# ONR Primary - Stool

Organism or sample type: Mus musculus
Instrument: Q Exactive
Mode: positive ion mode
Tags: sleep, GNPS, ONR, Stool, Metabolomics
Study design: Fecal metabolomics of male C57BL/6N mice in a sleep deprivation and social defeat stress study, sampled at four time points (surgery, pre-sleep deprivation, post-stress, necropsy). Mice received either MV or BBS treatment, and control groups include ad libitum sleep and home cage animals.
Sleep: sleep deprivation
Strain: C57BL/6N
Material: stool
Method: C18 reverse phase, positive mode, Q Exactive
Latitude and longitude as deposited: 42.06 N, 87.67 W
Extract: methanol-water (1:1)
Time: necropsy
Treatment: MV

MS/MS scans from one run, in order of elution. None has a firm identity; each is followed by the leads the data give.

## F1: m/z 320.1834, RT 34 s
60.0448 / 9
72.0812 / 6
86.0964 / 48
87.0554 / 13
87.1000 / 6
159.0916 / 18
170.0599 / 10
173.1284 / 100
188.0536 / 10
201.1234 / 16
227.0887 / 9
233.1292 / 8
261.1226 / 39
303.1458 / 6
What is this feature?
Fragments with one fitting formula: 173.1284 C8H17N2O2+, 159.0916 C10H11N2+, 87.0554 C3H7N2O+, 86.0964 C5H12N+, 72.0812 C4H10N+, 60.0448 C2H6NO+. Formula: undetermined. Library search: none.

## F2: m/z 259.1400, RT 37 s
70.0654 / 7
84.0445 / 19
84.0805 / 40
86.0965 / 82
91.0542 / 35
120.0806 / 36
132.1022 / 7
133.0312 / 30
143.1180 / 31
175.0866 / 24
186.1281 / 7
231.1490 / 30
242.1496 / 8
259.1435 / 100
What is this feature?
Fragments with one fitting formula: 143.1180 C7H15N2O+, 132.1022 C6H14NO2+, 120.0806 C8H10N+, 91.0542 C7H7+, 86.0965 C5H12N+, 84.0805 C5H10N+, 84.0445 C4H6NO+, 70.0654 C4H8N+. Formula candidates: C10H19N4O4+ (74% of fragment height). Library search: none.

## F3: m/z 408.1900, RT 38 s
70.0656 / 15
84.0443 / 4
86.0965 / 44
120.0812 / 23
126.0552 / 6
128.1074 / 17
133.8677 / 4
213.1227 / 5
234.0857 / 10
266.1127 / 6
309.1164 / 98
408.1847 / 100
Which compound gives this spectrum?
Fragments with one fitting formula: 128.1074 C7H14NO+, 126.0552 C6H8NO2+, 120.0812 C8H10N+, 86.0965 C5H12N+, 70.0656 C4H8N+. Formula: undetermined. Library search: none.
